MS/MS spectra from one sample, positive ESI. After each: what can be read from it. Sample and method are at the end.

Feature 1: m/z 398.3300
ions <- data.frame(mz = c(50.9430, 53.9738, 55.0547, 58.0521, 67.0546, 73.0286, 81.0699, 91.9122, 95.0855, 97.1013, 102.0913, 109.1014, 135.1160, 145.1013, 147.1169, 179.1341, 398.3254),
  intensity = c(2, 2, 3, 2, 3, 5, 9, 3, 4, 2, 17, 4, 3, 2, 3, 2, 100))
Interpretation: Small ions: 147.1169 C11H15+, 145.1013 C11H13+, 135.1160 C10H15+, 109.1014 C8H13+, 102.0913 C5H12NO+, 97.1013 C7H13+, 95.0855 C7H11+, 81.0699 C6H9+, 73.0286 C3H5O2+, 67.0546 C5H7+, 55.0547 C4H7+. No confident formula. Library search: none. Retention 5.0 min.

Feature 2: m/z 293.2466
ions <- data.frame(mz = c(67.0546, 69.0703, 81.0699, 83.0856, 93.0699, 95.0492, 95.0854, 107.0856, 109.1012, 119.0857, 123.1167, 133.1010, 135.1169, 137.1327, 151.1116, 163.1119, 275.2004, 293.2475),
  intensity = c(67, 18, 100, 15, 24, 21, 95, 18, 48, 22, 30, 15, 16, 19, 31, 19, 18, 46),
  ion = c("C5H7+", "C5H9+", "C6H9+", "C6H11+", "C7H9+", "C6H7O+ (C13H26O lost)", "C7H11+ (C12H22O2 lost)", "C8H11+ (C11H22O2 lost)", "C8H13+ (C11H20O2 lost)", "C9H11+ (C10H22O2 lost)", "C9H15+ (C10H18O2 lost)", "C10H13+ (C9H20O2 lost)", "C10H15+ (C9H18O2 lost)", "C10H17+ (C9H16O2 lost)", "C10H15O+ (C9H18O lost)", "C11H15O+ (C8H18O lost)", NA, "precursor"))
Interpretation: Tentatively the lipid FA 18:3 methyl ester (C19H32O2, [M+H]+). Retention 5.3 min.

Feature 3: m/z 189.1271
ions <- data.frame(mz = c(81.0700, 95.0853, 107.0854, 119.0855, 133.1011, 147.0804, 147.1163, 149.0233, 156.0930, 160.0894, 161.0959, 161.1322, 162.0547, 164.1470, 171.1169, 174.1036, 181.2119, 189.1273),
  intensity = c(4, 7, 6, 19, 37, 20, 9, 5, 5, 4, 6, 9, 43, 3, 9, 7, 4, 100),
  ion = c("C6H9+ (C7H8O lost)", "C7H11+ (C6H6O lost)", "C8H11+ (C5H6O lost)", "C9H11+ (C4H6O lost)", "C10H13+ (C3H4O lost)", "C10H11O+ (C3H6 lost)", "C11H15+ (C2H2O lost)", NA, "C12H12+•", NA, "C11H13O+ (C2H4 lost)", "C12H17+ (CO lost)", NA, NA, "C13H15+ (H2O lost)", "C12H14O+•", NA, "precursor"))
Interpretation: The ion is C13H17O+. Retention 5.6 min.

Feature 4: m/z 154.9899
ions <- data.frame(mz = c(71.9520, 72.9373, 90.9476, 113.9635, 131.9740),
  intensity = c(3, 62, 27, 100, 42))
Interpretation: Reads as inorganic or metal-containing ion. Retention 5.3 min.

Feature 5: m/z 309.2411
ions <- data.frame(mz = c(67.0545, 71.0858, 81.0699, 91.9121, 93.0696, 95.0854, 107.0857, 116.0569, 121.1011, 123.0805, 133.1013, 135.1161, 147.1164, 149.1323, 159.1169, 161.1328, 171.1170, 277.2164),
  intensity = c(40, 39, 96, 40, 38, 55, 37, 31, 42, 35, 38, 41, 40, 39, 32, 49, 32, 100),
  ion = c("C5H7+", "C5H11+", "C6H9+", NA, "C7H9+", "C7H11+", "C8H11+", NA, "C9H13+ (C10H20O3 lost)", "C8H11O+ (C11H22O2 lost)", "C10H13+ (C9H20O3 lost)", "C10H15+ (C9H18O3 lost)", "C11H15+ (C8H18O3 lost)", "C11H17+ (C8H16O3 lost)", "C12H15+ (C7H18O3 lost)", "C12H17+ (C7H16O3 lost)", NA, "C18H29O2+ (CH4O lost)"))
Interpretation: Best ion formula, uncertain: C19H33O3+. Retention 5.1 min.
Candidates for C19H32O3 [M+H]+, with the chance of each: CC12CCC3C(CCC4CC(O)CCC43C)C1CCC(O)O2 (0.04); CC12CCC(O)CC1CCC1C2CCC2(C)C(O)CC(O)C12 (0.03); CC12CCC(O)CC1CCC1C2CCC2(C)C(O)CCC12O (0.03); something else (0.90)

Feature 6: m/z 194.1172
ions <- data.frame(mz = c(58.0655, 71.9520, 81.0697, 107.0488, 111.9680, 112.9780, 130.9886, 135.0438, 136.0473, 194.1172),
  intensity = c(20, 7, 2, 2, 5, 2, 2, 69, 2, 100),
  ion = c("C3H8N+ (C8H8O2 lost)", NA, NA, NA, NA, NA, NA, "C8H7O2+ (C3H9N lost)", NA, "precursor"))
Interpretation: Tentatively (4-carboxyphenyl)methyl-trimethylazanium, C[N+](C)(C)Cc1ccc(C(=O)O)cc1 or a related isomer (C11H16NO2, [M]+). Retention 5.1 min.
Candidates for C11H16NO2 [M]+, with the chance of each: (4-carboxyphenyl)methyl-trimethylazanium, C[N+](C)(C)Cc1ccc(C(=O)O)cc1 (0.49); (3-carboxyphenyl)methyl-trimethylazanium, C[N+](C)(C)Cc1cccc(C(=O)O)c1 (0.06); something else (0.45)

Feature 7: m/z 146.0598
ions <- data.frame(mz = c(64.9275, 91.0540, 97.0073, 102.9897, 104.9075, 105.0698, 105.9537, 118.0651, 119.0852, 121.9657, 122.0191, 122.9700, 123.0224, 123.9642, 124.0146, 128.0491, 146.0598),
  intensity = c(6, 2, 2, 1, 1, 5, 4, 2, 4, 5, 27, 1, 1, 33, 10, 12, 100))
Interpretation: The ion is C9H8NO+. Retention 5.6 min.

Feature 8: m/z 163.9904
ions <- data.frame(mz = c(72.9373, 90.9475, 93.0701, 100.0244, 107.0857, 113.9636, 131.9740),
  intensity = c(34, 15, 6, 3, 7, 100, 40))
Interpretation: Reads as inorganic or metal-containing ion. Retention 5.1 min.

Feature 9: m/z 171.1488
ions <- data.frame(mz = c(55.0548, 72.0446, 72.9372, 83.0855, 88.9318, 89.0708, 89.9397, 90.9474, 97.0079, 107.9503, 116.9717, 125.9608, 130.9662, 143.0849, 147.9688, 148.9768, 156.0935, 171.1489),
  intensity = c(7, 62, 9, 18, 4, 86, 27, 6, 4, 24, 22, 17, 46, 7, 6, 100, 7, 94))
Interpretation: Best ion formula, uncertain: C9H19N2O+. Retention 5.6 min.

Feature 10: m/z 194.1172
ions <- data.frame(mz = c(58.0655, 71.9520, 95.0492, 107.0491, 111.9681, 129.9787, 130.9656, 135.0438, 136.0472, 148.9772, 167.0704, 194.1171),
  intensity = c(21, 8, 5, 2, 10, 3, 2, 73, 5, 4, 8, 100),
  ion = c("C3H8N+ (C8H8O2 lost)", NA, "C6H7O+ (C5H9NO lost)", NA, NA, NA, NA, "C8H7O2+ (C3H9N lost)", NA, NA, NA, "precursor"))
Interpretation: C11H16NO2+; most likely C11H15NO2 as [M+H]+. No structure assigned. A better scan would help confirm this. Retention 5.6 min.

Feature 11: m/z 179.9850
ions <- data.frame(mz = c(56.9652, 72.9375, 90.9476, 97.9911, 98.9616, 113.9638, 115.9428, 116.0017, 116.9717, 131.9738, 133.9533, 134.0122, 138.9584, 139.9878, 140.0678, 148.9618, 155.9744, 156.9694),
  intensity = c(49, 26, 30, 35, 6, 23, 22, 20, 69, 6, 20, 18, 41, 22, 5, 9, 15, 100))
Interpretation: Likely iron adduct ion: FeC5H6N3O+. Retention 5.5 min.

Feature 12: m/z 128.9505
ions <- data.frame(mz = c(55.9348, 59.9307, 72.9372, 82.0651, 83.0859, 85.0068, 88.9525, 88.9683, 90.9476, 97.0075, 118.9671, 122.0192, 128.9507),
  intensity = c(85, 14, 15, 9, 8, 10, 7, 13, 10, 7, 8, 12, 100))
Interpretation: Reads as inorganic or metal-containing ion. Retention 5.5 min.

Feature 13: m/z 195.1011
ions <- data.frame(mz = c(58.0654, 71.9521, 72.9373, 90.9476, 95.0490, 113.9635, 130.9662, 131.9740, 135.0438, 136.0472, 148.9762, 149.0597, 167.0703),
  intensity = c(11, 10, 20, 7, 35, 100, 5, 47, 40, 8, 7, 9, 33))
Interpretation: C11H15O3+; most likely C11H14O3 as [M+H]+. No structure assigned. Much of the strong signal is not assigned to this ion. Retention 5.6 min.

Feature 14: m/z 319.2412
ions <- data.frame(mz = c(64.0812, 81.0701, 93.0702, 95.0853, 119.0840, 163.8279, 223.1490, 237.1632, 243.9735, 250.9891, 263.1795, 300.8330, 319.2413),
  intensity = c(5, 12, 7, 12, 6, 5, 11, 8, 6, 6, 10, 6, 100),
  ion = c(NA, "C6H9+", "C7H9+", "C7H11+", NA, NA, "C17H19+ (C7H12 lost)", "C18H21+ (C6H10 lost)", NA, NA, "C20H23+ (C4H8 lost)", NA, "precursor"))
Interpretation: Best ion formula, uncertain: C24H31+. This ion alone may not settle the call. Retention 5.1 min.

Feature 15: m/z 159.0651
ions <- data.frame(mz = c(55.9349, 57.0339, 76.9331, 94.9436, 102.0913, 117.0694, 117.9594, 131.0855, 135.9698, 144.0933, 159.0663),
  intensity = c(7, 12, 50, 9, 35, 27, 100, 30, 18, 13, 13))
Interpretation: Reads as inorganic or metal-containing ion. A better scan would help confirm this. Retention 5.3 min.

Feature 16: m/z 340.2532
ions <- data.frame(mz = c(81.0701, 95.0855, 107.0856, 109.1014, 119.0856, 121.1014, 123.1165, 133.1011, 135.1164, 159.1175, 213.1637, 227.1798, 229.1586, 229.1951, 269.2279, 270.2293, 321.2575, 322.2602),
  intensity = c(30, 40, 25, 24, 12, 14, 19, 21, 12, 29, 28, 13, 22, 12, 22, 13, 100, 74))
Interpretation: Small ions: 135.1164 C10H15+, 133.1011 C10H13+, 123.1165 C9H15+, 121.1014 C9H13+, 119.0856 C9H11+, 109.1014 C8H13+, 107.0856 C8H11+, 95.0855 C7H11+, 81.0701 C6H9+. No confident formula. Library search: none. Retention 5.4 min.

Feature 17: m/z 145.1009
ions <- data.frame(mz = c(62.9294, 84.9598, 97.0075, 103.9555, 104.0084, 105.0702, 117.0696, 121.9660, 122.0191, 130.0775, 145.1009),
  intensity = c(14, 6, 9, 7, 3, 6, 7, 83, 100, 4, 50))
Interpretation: Best ion formula, uncertain: C11H13+. May be an in-source fragment. Much of the strong signal is not assigned to this ion. Retention 5.5 min.

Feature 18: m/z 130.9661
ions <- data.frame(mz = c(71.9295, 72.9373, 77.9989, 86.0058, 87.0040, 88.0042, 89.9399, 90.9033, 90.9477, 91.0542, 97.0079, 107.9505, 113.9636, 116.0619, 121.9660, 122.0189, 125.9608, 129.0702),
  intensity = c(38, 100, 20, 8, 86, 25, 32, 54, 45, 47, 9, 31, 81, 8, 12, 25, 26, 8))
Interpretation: Reads as inorganic or metal-containing ion. Retention 5.3 min.

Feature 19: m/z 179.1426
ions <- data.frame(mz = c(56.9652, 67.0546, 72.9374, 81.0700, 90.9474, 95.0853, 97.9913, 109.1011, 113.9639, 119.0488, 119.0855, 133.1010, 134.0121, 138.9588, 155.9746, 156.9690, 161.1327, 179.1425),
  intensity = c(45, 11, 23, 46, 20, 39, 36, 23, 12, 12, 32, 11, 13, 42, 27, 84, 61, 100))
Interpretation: C12H19O+; most likely C12H18O as [M+H]+. No structure assigned. Retention 5.3 min.

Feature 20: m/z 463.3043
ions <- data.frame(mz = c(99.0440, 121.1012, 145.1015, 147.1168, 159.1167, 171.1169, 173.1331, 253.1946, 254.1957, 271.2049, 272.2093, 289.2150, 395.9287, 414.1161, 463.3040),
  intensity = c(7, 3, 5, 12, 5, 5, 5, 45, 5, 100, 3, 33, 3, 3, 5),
  ion = c("C5H7O2+", NA, "C11H13+", "C11H15+", "C12H15+", "C13H15+", "C13H17+", "C19H25+", NA, "C19H27O+ (C8H16O5 lost)", NA, "C19H29O2+ (C8H14O4 lost)", NA, NA, "precursor"))
Interpretation: C27H43O6+; most likely C27H42O6 as [M+H]+. No structure assigned. Retention 5.2 min.

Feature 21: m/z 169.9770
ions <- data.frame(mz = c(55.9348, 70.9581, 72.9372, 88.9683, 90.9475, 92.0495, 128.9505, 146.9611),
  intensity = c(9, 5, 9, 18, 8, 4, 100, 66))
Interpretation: Reads as inorganic or metal-containing ion. Retention 5.6 min.

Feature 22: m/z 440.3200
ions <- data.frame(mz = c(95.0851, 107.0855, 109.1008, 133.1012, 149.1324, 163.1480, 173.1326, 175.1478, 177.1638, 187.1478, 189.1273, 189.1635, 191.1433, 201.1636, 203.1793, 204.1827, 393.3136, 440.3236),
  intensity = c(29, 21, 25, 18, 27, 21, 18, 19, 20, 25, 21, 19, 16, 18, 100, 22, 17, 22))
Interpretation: Small ions: 173.1326 C13H17+, 163.1480 C12H19+, 149.1324 C11H17+, 133.1012 C10H13+, 109.1008 C8H13+, 107.0855 C8H11+, 95.0851 C7H11+. Tentative formulas, best first: C21H46NO8+, score 0.25; C25H46NO3S+, score 0.20. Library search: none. Retention 5.6 min.

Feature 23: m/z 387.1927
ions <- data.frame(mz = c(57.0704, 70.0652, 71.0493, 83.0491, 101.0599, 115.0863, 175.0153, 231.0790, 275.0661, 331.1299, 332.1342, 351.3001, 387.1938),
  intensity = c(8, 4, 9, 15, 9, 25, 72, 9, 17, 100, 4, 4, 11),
  ion = c("C4H9+", NA, "C4H7O+", "C5H7O+", "C5H9O2+", "C5H11N2O+", NA, NA, "C13H11N2O5+ (C8H16 lost)", "C17H19N2O5+ (C4H8 lost)", NA, NA, "precursor"))
Interpretation: Best ion formula, uncertain: C21H27N2O5+. Retention 5.5 min.

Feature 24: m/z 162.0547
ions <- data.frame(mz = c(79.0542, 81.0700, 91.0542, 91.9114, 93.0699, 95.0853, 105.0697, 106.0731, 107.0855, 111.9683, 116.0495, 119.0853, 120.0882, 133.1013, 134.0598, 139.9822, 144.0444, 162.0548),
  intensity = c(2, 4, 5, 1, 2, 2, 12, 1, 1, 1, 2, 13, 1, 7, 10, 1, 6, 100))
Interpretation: C9H8NO2+; most likely C9H7NO2 as [M+H]+. No structure assigned. Retention 5.2 min.

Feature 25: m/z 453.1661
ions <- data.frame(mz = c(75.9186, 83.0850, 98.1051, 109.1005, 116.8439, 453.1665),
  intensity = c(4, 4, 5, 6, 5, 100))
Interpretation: Best ion formula, uncertain: C24H30KO6+. A better scan would help confirm this. Retention 5.5 min.

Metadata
Species: Mus musculus
Instrument: Q Exactive
Latitude and longitude as deposited: 42.06 N, 87.67 W
Strain: C57BL/6N
Material: stool
Sleep: sleep deprivation
Treatment: MV
Method: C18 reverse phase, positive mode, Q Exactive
Time: pre sleep deprivation
Extract: methanol-water (1:1)
Project: ONR Primary - Stool
Repository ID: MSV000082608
